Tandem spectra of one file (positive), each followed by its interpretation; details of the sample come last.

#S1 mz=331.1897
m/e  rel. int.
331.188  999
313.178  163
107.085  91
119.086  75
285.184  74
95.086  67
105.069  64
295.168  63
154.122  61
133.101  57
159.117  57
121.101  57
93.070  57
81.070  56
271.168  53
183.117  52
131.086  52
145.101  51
Precursor loses H2O to 313.178, 2 H2O to 295.168, CH2O2 to 285.184, C2H4O2 to 271.168. Small ions: 159.117 C12H15+, 154.122 C9H16NO+, 131.086 C10H11+, 121.101 C9H13+, 119.086 C9H11+, 107.085 C8H11+, 105.069 C8H9+, 95.086 C7H11+, 93.070 C7H9+, 81.070 C6H9+. Formula: undetermined. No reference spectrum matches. tR 9.0 min.

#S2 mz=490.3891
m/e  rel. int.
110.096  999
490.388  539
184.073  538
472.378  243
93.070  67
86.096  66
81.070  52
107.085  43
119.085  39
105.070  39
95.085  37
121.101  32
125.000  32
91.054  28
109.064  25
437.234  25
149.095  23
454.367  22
Precursor loses H2O to 472.378. Small ions: 110.096 C7H12N+, 93.070 C7H9+, 86.096 C5H12N+, 81.070 C6H9+. Formula: undetermined. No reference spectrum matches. tR 9.0 min.

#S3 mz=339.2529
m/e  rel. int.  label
133.101  999
127.112  720  C8H15O+
155.106  394  C9H15O2+
93.070  370  C7H9+
303.231  317  C20H31O2+ loss of 2 H2O
217.159  248
199.148  165
95.049  130  C6H7O+
145.101  127
181.122  124  C11H17O2+
105.070  113  C8H9+
119.085  100  C9H11+
159.117  97  C12H15+
111.080  90  C7H11O+
285.220  87  C20H29O+ loss of 3 H2O
123.117  86  C9H15+
81.070  83  C6H9+
109.101  74  C8H13+
Ion C20H35O4+, likely [M+H]+ of C20H34O4; structure open. Estimated probability 0.77. tR 9.0 min.

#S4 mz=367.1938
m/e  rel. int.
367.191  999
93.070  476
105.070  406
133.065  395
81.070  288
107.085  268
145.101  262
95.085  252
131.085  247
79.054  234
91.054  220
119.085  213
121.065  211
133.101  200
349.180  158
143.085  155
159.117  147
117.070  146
Formula candidates: C20H31O4S+ (score 0.86, explains 96%). If right, neutral C20H30O4S, [M+H]+. Under C20H31O4S+: peaks explained: 159.117 C12H15+, 143.085 C11H11+, 133.065 C9H9O+, 131.085 C10H11+, 121.065 C8H9O+, 119.085 C9H11+, 117.070 C9H9+, 107.085 C8H11+, 105.070 C8H9+, 95.085 C7H11+, 93.070 C7H9+, 91.054 C7H7+, 81.070 C6H9+, 79.054 C6H7+. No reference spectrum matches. tR 9.0 min.

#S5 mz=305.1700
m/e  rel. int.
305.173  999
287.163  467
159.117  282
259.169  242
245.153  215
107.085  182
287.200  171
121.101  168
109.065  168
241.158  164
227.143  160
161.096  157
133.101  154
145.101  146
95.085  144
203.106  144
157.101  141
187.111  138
Small ions: 159.117 C12H15+, 157.101 C12H13+, 121.101 C9H13+, 109.065 C7H9O+, 107.085 C8H11+, 95.085 C7H11+. Formula: undetermined. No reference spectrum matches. tR 9.0 min.

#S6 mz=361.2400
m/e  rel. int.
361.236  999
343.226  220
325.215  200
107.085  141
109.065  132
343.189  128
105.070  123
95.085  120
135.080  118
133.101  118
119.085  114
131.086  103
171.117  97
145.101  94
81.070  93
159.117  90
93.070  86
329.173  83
Small ions: 171.117 C13H15+, 159.117 C12H15+, 135.080 C9H11O+, 131.086 C10H11+, 119.085 C9H11+, 109.065 C7H9O+, 107.085 C8H11+, 105.070 C8H9+, 95.085 C7H11+, 93.070 C7H9+, 81.070 C6H9+. Formula: undetermined. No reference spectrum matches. tR 9.1 min.

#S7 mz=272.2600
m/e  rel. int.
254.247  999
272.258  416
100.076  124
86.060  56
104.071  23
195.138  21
Small ions: 100.076 C5H10NO+, 86.060 C4H8NO+. Formula: undetermined. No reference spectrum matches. tR 9.1 min.

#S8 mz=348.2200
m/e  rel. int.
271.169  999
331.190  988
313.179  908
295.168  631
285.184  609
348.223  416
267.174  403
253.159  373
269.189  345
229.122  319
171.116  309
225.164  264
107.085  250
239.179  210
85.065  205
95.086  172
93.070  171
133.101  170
Small ions: 171.116 C13H15+, 107.085 C8H11+, 95.086 C7H11+, 93.070 C7H9+, 85.065 C5H9O+. Formula: undetermined. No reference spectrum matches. tR 9.1 min.

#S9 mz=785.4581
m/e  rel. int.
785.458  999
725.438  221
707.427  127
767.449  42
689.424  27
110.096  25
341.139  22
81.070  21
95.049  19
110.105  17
Precursor loses H2O to 767.449, C2H4O2 to 725.438. Small ions: 110.096 C7H12N+, 95.049 C6H7O+, 81.070 C6H9+. Formula: undetermined. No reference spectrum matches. tR 9.1 min.

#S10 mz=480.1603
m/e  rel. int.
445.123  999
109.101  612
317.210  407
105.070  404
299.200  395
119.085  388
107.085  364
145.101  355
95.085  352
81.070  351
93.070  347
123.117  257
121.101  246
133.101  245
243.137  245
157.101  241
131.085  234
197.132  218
Precursor loses H2O + NH3 to 445.123. Small ions: 157.101 C12H13+, 131.085 C10H11+, 123.117 C9H15+, 121.101 C9H13+, 119.085 C9H11+, 109.101 C8H13+, 107.085 C8H11+, 105.070 C8H9+, 95.085 C7H11+, 93.070 C7H9+, 81.070 C6H9+. Formula: undetermined. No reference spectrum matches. tR 9.2 min.

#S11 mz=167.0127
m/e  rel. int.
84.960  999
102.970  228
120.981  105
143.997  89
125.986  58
Likely inorganic or metal-containing ion. Estimated probability 0.80. tR 9.2 min.

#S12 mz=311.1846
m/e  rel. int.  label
209.117  999  C12H17O3+
237.112  851  C13H17O4+ loss of C4H10O
255.122  165  C13H19O5+ loss of C4H8
153.054  89  C8H9O3+
293.174  77  C17H25O4+ loss of H2O
311.185  65  C17H27O5+ precursor
191.106  48  C12H15O2+
181.049  47  C9H9O4+
111.044  43  C6H7O2+
181.122  29
Ion formula probably C17H27O5+. Estimated probability 0.83. tR 9.2 min.

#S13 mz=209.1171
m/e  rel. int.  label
209.117  999  C12H17O3+ precursor
84.960  468
153.054  278  C8H9O3+ loss of C4H8
181.122  266  C11H17O2+ loss of CO
111.044  256  C6H7O2+ loss of C6H10O
191.106  250  C12H15O2+ loss of H2O
125.060  171  C7H9O2+ loss of C5H8O
83.049  136  C5H7O+
163.111  120  C11H15O+ loss of CH2O2
143.997  112
102.970  88
109.028  76  C6H5O2+
145.000  70
93.070  67  C7H9+
121.101  65  C9H13+ loss of C3H4O3
135.044  64  C8H7O2+ loss of C4H10O
85.963  63
107.085  62  C8H11+
Composition C12H17O3+; not identified further. Estimated probability 0.99. tR 9.2 min.

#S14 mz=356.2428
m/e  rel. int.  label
237.112  999
209.117  791  C12H17O3+
311.185  503  C17H27O5+ loss of C2H7N
255.122  340  C13H19O5+
293.174  226  C17H25O4+ loss of C2H9NO
315.193  149
85.028  113  C4H5O2+
321.205  76  C19H29O4+ loss of H2O + NH3
107.085  76  C8H11+
109.101  68  C8H13+
315.156  62
95.085  54  C7H11+
109.065  52  C7H9O+
125.096  47  C8H13O+
121.101  47  C9H13+
303.194  46  C19H27O3+ loss of 2 H2O + NH3
289.180  44  C18H25O3+ loss of CH9NO2
181.050  43  C9H9O4+
Ion C19H34NO5+, likely [M+NH4]+ of C19H30O5; structure open. Estimated probability 0.84. tR 9.2 min.

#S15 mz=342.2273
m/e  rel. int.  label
237.112  999
209.117  747  C12H17O3+
311.185  515  C17H27O5+ loss of CH5N
255.122  319  C13H19O5+ loss of C5H13N
293.175  275  C17H25O4+ loss of CH7NO
301.177  62
109.101  61  C8H13+
325.164  53
307.190  50  C18H27O4+ loss of H2O + NH3
121.101  49  C9H13+
93.070  49  C7H9+
153.054  49  C8H9O3+
95.085  48  C7H11+
119.086  48  C9H11+
107.086  44  C8H11+
133.101  44
279.195  44  C17H27O3+ loss of CH5NO2
105.070  43  C8H9+
Ion C18H32NO5+, likely [M+NH4]+ of C18H28O5; structure open. Estimated probability 0.82. tR 9.2 min.

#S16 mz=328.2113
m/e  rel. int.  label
237.112  999
209.117  923  C12H17O3+
311.186  504  C17H27O5+ loss of NH3
293.174  363  C17H25O4+ loss of H2O + NH3
255.122  266  C13H19O5+ loss of C4H11N
158.118  260  C8H16NO2+
287.161  247
93.070  235  C7H9+
293.210  199
275.200  196
149.096  165  C10H13O+
133.101  160
95.085  150  C7H11+
109.101  147  C8H13+
85.065  142  C5H9O+
107.085  138  C8H11+
181.050  138
121.101  130  C9H13+
Ion formula probably C17H30NO5+. Estimated probability 0.87. tR 9.2 min.

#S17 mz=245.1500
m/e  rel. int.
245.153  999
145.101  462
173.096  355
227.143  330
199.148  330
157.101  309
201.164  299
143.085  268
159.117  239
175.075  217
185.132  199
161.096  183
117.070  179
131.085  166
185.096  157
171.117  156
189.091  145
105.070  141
Small ions: 105.070 C8H9+. Formula: undetermined. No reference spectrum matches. tR 9.2 min.

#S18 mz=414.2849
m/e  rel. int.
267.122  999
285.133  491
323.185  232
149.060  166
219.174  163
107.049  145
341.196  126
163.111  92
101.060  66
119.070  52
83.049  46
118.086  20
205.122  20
Composition C22H40NO6+; not identified further. Much of the strong signal is not assigned to this ion. tR 9.3 min.

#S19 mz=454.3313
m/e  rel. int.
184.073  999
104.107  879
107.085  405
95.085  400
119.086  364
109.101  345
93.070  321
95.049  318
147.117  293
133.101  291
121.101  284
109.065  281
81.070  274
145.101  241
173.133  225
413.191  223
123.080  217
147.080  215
Small ions: 173.133 C13H17+, 147.117 C11H15+, 123.080 C8H11O+, 121.101 C9H13+, 119.086 C9H11+, 109.101 C8H13+, 109.065 C7H9O+, 107.085 C8H11+, 104.107 C5H14NO+, 95.085 C7H11+, 95.049 C6H7O+, 93.070 C7H9+, 81.070 C6H9+. Possible markers: 104.107 (choline). Formula: undetermined. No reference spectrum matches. tR 9.3 min.

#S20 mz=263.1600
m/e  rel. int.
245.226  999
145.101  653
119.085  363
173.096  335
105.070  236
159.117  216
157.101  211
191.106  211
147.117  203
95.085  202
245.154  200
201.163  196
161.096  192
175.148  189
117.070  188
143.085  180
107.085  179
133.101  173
Small ions: 107.085 C8H11+, 95.085 C7H11+. Formula: undetermined. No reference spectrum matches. tR 9.3 min.

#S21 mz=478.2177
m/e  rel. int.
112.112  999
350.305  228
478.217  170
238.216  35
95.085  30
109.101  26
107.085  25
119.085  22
Small ions: 112.112 C7H14N+. Formula candidates: C23H32N3O8+ (score 0.40, explains 85%). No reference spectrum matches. tR 9.4 min.

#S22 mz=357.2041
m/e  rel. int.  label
357.204  999  C20H30NaO4+ precursor
339.194  157
85.028  135  C4H5O2+
295.226  79
107.085  65  C8H11+
131.085  65  C10H11+
105.070  64  C8H9+
95.085  63  C7H11+
119.085  58  C9H11+
133.101  56
95.049  54  C6H7O+
81.070  53  C6H9+
121.101  52  C9H13+
149.096  49  C10H13O+
109.065  48  C7H9O+
159.117  48  C12H15+
107.049  48  C7H7O+
109.101  48  C8H13+
Ion C20H30NaO4+, likely [M+Na]+ of C20H30O4; structure open. Estimated probability 0.78. tR 9.4 min.

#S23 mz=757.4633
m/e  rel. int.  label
757.463  999  C42H65N2O10+ precursor
697.441  312  C40H61N2O8+ loss of C2H4O2
679.431  156  C40H59N2O7+ loss of C2H6O3
739.452  101  C42H63N2O9+ loss of H2O
661.421  52  C40H57N2O6+ loss of C2H8O4
248.200  30  C16H26NO+
112.112  19  C7H14N+
643.408  14  C40H55N2O5+
98.096  14  C6H12N+
93.070  11
105.070  11
286.245  11
285.241  9
721.440  9
81.070  9
308.222  9
109.101  8
571.374  8
Ion C42H65N2O10+, likely [M+H]+ of C42H64N2O10; structure open. Estimated probability 0.74. tR 9.4 min.
Structure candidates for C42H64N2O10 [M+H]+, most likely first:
  CNCCNCC1(O)C2OC(=O)C=C2C2C(CC3(O)C2(C)CCC2C3(O)CC3CC(C(C)C4CCCC4)CCC4C(O)CCC2(C=O)C34OC(C)=O)C1O (in silico) (5%)
  CNCCNCC1(O)C2OC(=O)C=C2C2C(CC3(OC(C)=O)C2(C)CCC2C3(O)CC3CC(C(C)C4CCCC4)CCC4C(O)CCC2(C=O)C34O)C1O (in silico) (3%)
  CNCCNCC1(O)C2OC(=O)C=C2C2C(CC3(O)C2(C)CCC2C3(O)CC3CC(C(C)C4CCCC4)CCC4C(OC(C)=O)CCC2(C=O)C34O)C1O (in silico) (3%)
  something else (89%)

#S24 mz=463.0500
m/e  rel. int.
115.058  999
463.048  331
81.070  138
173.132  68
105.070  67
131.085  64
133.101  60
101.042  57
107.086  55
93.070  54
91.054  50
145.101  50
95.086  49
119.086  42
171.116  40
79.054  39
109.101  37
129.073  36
Small ions: 173.132 C13H17+, 131.085 C10H11+, 107.086 C8H11+, 105.070 C8H9+, 93.070 C7H9+, 81.070 C6H9+. Formula: undetermined. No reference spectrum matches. tR 9.4 min.

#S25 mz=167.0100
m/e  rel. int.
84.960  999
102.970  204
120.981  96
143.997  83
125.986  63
Likely calcium adduct ion: CaC3H8N2O2Na+. Estimated probability 0.86. tR 9.5 min.
